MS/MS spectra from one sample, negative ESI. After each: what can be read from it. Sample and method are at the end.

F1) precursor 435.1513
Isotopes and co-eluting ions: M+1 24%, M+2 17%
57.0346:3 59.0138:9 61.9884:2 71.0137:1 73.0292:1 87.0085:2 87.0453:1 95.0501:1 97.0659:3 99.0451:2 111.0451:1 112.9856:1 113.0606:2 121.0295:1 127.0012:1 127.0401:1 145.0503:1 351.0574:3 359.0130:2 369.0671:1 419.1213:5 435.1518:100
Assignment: Candidate ion formulas, none certain: C19H23N4O8-, score 0.17. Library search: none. Elutes at 138 s. CE 30.

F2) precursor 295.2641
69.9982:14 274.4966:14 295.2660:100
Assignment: The ion is C19H35O2-. A better scan would help confirm this. The spectrum may be mixed. Elutes at 139 s. CE 30.

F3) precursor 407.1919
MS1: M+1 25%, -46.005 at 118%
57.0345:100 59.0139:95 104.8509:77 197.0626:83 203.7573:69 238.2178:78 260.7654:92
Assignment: The ion is C18H31O10-. A better scan would help confirm this. Some main peaks are unassigned, so the spectrum may be mixed. Elutes at 139 s. CE 30.

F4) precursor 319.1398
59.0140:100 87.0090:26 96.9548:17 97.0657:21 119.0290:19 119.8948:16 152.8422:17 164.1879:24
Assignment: Fragment formulas: 87.0090 C3H3O3-, 59.0140 C2H3O2-. Tentative composition C14H23O8-. The spectrum may be mixed. Elutes at 139 s. CE 30.

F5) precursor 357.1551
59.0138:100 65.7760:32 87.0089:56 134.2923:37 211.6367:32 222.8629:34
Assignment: Fragments: 87.0089 C3H3O3-, 59.0138 C2H3O2-. The ion is C17H25O8-. The spectrum may be mixed. Elutes at 137 s. CE 30.

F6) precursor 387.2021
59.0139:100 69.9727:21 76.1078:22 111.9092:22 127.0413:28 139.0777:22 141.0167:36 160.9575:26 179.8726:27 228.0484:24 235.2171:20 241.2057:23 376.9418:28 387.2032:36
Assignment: Tentative composition C19H31O8-. A better scan would help confirm this. Some main peaks are unassigned, so the spectrum may be mixed. The spectrum may be mixed. Elutes at 137 s. CE 30.

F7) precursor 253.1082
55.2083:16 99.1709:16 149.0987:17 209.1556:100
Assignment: Tentative composition C13H17O5-. This ion alone may not settle the call. The spectrum may be mixed. Elutes at 137 s. CE 30.

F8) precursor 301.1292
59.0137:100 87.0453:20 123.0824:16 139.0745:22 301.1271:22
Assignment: Fragment formulas: 87.0453 C4H7O2-, 59.0137 C2H3O2-. Tentative composition C14H21O7-. The spectrum may be mixed. Elutes at 138 s. CE 30.

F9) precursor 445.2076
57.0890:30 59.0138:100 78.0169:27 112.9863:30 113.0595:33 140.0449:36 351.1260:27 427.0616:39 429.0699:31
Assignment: Tentative composition C21H33O10-. A better scan would help confirm this. Some main peaks are unassigned, so the spectrum may be mixed. The spectrum may be mixed. Elutes at 137 s. CE 30.

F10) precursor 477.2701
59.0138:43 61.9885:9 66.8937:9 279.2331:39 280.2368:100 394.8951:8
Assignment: Tentative composition C23H41O10-. This ion alone may not settle the call. Some main peaks are unassigned, so the spectrum may be mixed. The spectrum may be mixed. Elutes at 139 s. CE 30.

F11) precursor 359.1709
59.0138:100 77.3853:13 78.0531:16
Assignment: The ion is C17H27O8-. A better scan would help confirm this. The spectrum may be mixed. Elutes at 137 s. CE 30.

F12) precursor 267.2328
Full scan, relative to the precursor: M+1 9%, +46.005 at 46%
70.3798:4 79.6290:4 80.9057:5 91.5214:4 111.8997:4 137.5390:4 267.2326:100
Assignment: Tentative composition C17H31O2-. A better scan would help confirm this. Elutes at 138 s. CE 30.

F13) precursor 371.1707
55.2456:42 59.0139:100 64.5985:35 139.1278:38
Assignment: The ion is C18H27O8-. A better scan would help confirm this. Some main peaks are unassigned, so the spectrum may be mixed. The spectrum may be mixed. Elutes at 139 s. CE 30.

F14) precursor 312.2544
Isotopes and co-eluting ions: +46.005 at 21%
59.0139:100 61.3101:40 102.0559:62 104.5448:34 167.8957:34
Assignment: Fragment formulas: 102.0559 C4H8NO2-, 59.0139 C2H3O2-. Tentative composition C18H34NO3-. Elutes at 139 s. CE 30.

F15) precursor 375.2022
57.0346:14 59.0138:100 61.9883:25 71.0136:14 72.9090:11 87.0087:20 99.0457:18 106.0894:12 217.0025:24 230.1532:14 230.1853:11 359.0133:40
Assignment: The ion is C18H31O8-. A better scan would help confirm this. The spectrum may be mixed. Elutes at 137 s. CE 30.

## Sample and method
Organism: Caenorhabditis elegans
Acquired on: Thermo Orbitrap ID-X Tribrid
Study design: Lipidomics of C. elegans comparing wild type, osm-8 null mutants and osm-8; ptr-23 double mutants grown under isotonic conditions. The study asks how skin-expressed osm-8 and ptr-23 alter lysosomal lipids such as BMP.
Sample metadata: medium: NGM plates with OP50, 51 mM NaCl; time: day 1 adult; method: negative mode lipidomics, C18; material: whole worms (day 1 adults); genotype: wild type
Project: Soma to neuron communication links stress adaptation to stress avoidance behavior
